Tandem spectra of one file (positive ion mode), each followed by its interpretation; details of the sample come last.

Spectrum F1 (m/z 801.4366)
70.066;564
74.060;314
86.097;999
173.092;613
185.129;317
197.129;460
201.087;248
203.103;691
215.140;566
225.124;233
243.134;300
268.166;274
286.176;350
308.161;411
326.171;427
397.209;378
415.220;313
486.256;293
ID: Low-mass fragments fit 173.092 C7H13N2O3+, 86.097 C5H12N+, 70.066 C4H8N+. Observed at 2.7 min.

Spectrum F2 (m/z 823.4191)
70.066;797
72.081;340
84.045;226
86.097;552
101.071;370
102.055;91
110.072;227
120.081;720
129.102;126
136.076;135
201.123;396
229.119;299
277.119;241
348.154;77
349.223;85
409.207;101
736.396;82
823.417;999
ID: Low-mass fragments fit 120.081 C8H10N+, 86.097 C5H12N+, 70.066 C4H8N+. Observed at 2.7 min.

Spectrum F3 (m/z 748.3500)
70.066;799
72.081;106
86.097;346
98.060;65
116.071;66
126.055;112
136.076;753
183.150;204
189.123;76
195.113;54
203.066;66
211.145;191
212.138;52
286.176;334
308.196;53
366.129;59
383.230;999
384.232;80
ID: Fragment formulas: 286.176 C13H24N3O4+, 136.076 C8H10NO+, 86.097 C5H12N+, 70.066 C4H8N+. Ion formula probably C34H50N7O12+. Confidence 0.66. Observed at 2.8 min.
Structure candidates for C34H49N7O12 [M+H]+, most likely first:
CC(C)CC(NC(=O)C1CCCN1C(=O)C1CCCN1C(=O)C(CC(=O)O)NC(=O)C(CO)NC(=O)C(N)Cc1ccc(O)cc1)C(=O)NCC(=O)O (in silico): 0.12
something else: 0.88

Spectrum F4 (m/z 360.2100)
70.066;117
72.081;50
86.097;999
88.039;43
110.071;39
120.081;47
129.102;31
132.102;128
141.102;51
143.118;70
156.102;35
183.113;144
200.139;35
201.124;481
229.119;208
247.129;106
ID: Low-mass fragments fit 132.102 C6H14NO2+, 86.097 C5H12N+, 70.066 C4H8N+. Observed at 2.8 min.

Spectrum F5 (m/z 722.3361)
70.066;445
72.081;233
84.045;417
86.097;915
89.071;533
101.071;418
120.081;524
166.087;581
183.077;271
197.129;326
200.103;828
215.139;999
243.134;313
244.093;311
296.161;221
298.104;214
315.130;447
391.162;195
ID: Peaks explained: 215.139 C10H19N2O3+, 200.103 C8H14N3O3+, 166.087 C9H12NO2+, 120.081 C8H10N+, 89.071 C3H9N2O+, 86.097 C5H12N+. Ion C32H48N7O12+, likely [M+H]+ of C32H47N7O12; structure open. Confidence 0.78. Observed at 2.8 min.

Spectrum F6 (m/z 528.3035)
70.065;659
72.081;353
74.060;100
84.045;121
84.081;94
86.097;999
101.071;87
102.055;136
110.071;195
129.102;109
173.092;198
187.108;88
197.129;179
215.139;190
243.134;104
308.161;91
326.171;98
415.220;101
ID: Ion C24H42N5O8+, likely [M+H]+ of C24H41N5O8; structure open. A better scan would help confirm this. Confidence 0.91. Observed at 2.8 min.

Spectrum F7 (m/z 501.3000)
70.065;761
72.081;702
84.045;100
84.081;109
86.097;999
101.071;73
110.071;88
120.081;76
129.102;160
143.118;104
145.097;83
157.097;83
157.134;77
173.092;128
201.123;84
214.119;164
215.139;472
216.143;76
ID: Low-mass fragments fit 86.097 C5H12N+, 72.081 C4H10N+, 70.065 C4H8N+. Tentative formulas, best first: C27H42N4O3P+ (score 0.17, explains 97%). Observed at 2.8 min.

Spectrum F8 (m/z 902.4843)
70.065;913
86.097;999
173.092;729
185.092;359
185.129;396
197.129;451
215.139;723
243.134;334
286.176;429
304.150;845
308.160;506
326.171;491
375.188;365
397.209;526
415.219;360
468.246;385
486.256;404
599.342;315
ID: Main product ions: 304.150 C12H22N3O6+, 173.092 C7H13N2O3+, 86.097 C5H12N+, 70.065 C4H8N+. Ion formula probably C39H68N9O15+. Confidence 0.66. Observed at 2.8 min.

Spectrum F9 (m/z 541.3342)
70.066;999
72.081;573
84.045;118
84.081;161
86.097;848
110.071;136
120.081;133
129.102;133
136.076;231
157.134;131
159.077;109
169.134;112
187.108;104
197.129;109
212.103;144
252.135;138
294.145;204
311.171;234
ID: Ion formula probably C25H45N6O7+. Another ion of the same compound would help confirm this. Confidence 0.86. Observed at 2.8 min.

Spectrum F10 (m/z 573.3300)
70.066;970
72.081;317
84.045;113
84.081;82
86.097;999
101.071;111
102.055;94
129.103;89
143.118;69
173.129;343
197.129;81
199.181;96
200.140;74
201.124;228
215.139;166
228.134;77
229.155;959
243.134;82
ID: Low-mass fragments fit 173.129 C8H17N2O2+, 86.097 C5H12N+, 70.066 C4H8N+. Observed at 2.8 min.

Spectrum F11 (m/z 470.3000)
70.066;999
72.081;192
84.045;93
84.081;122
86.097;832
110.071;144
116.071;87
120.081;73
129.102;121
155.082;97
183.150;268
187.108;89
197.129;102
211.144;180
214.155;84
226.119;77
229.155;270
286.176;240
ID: Ion C22H40N5O6+, likely [M+H]+ of C22H39N5O6; structure open. Class: Polypeptides. A better scan would help confirm this. Confidence 0.87. Observed at 2.8 min.

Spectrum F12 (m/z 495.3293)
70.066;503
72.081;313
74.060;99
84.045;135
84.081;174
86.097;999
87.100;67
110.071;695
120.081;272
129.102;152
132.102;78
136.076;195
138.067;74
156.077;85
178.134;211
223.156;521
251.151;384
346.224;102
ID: Fragment formulas: 223.156 C11H19N4O+, 110.071 C5H8N3+, 86.097 C5H12N+. Ion C24H43N6O5+, likely [M+H]+ of C24H42N6O5; structure open. Confidence 0.84. Observed at 2.8 min.

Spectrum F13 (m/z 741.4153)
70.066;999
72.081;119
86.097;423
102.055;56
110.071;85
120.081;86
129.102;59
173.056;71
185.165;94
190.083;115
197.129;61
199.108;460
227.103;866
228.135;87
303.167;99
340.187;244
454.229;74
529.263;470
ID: Fragment formulas: 529.263 C22H37N6O9+, 227.103 C10H15N2O4+, 70.066 C4H8N+. Ion C33H57N8O11+, likely [M+H]+ of C33H56N8O11; structure open. Class: Polypeptides. Confidence 0.75. Observed at 2.8 min.

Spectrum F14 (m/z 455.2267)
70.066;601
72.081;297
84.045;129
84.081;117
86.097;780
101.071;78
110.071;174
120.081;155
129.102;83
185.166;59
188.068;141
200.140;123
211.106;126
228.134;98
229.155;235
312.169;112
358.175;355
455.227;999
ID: Ion C22H32N4NaO5+, likely [M+Na]+ of C22H32N4O5; structure open. Another ion of the same compound would help confirm this. Confidence 0.88. Observed at 2.8 min.

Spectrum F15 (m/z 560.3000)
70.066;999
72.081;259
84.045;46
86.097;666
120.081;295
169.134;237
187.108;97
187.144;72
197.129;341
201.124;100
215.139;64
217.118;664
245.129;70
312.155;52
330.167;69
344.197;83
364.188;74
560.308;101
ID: Low-mass fragments fit 120.081 C8H10N+, 86.097 C5H12N+, 70.066 C4H8N+. Tentative formulas, best first: C26H46N3O8S+ (score 0.11, explains 96%). Observed at 2.9 min.

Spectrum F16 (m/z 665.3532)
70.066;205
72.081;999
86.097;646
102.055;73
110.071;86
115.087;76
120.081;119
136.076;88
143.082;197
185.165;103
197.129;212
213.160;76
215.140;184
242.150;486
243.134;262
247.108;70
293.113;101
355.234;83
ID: Peaks explained: 243.134 C11H19N2O4+, 242.150 C11H20N3O3+, 86.097 C5H12N+, 72.081 C4H10N+. Ion C31H49N6O10+, likely [M+H]+ of C31H48N6O10; structure open. Confidence 0.79. Observed at 2.9 min.
Structure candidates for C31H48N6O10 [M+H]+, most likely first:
CC(C)CC(NC(=O)C(NC(=O)C(C)NC(=O)C(C)N)C(C)C)C(=O)NC(CCC(=O)O)C(=O)NC(Cc1ccc(O)cc1)C(=O)O (in silico): 0.11
something else: 0.89

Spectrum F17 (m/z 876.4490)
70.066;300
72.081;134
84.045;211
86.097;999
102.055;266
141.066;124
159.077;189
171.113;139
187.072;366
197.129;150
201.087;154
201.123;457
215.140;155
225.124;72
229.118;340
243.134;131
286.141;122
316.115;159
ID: Low-mass fragments fit 102.055 C4H8NO2+, 86.097 C5H12N+, 70.066 C4H8N+. Observed at 2.9 min.

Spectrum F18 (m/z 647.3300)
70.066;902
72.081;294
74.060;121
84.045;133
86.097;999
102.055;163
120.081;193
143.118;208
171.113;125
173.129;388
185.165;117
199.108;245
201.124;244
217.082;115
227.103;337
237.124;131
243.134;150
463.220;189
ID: Low-mass fragments fit 173.129 C8H17N2O2+, 86.097 C5H12N+, 70.066 C4H8N+. Observed at 2.9 min.

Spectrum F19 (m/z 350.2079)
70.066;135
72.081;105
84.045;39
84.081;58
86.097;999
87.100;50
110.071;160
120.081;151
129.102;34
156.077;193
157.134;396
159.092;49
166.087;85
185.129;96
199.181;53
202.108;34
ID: Assigned ions: 157.134 C8H17N2O+, 156.077 C6H10N3O2+, 86.097 C5H12N+. Tentatively Ile-Ala-Phe, CCC(C)C(N)C(=O)NC(C)C(=O)NC(Cc1ccccc1)C(=O)O or a related isomer (C18H27N3O4, [M+H]+). Class: Polypeptides. Confidence 0.69. Observed at 2.9 min.
Structure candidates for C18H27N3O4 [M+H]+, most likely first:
Ile-Ala-Phe, CCC(C)C(N)C(=O)NC(C)C(=O)NC(Cc1ccccc1)C(=O)O: 0.69
Leu-Ala-Phe, CC(C)CC(N)C(=O)NC(C)C(=O)NC(Cc1ccccc1)C(=O)O: 0.06
something else: 0.25

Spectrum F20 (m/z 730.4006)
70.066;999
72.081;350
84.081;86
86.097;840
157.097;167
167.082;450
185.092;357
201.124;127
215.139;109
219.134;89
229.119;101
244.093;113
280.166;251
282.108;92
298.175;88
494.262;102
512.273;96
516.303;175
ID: Low-mass fragments fit 167.082 C8H11N2O2+, 86.097 C5H12N+, 70.066 C4H8N+. Observed at 2.9 min.

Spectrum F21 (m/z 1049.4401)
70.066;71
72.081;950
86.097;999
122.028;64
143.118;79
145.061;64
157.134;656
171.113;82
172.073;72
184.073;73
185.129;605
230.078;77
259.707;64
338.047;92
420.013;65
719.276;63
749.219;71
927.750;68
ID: Low-mass fragments fit 157.134 C8H17N2O+, 86.097 C5H12N+, 72.081 C4H10N+. Observed at 2.9 min.

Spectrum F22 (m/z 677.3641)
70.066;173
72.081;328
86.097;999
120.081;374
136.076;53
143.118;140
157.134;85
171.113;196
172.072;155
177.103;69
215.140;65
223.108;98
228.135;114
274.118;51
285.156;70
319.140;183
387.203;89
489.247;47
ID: Ion formula probably C36H49N6O7+. The call may need more than this one scan. Confidence 0.52. Observed at 2.9 min.

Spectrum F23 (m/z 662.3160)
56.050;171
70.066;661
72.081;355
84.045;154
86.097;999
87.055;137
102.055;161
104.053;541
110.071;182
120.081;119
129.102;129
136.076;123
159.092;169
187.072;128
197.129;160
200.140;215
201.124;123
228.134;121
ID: Ion formula probably C30H44N7O10+. The call may need more than this one scan. Confidence 0.70. Observed at 2.9 min.
Structure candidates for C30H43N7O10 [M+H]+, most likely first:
CC(C)CC(NC(=O)C(N)CC(N)=O)C(=O)NC(CCC(=O)O)C(=O)NC(Cc1c[nH]c2ccccc12)C(=O)NC(C(=O)O)C(C)O (in silico): 0.10
something else: 0.90

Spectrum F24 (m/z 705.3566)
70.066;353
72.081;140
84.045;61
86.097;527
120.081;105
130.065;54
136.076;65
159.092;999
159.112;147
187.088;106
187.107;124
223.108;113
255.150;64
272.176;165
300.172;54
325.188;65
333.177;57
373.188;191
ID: Low-mass fragments fit 159.092 C10H11N2+, 86.097 C5H12N+, 70.066 C4H8N+. Observed at 2.9 min.

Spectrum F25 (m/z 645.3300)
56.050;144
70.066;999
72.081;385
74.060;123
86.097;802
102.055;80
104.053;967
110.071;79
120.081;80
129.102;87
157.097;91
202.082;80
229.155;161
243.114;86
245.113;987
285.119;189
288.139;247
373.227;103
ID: Low-mass fragments fit 86.097 C5H12N+, 72.081 C4H10N+, 70.066 C4H8N+. Observed at 2.9 min.

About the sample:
Organism: Mus musculus
Mass spectrometer: Q Exactive
Study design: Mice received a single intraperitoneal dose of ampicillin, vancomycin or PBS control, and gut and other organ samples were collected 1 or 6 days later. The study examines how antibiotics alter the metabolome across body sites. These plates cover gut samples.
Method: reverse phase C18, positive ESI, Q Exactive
Extract: methanol-water (1:1)
Dataset: ABX 3D Mouse Plates 1-16
Tags: 3DMouse
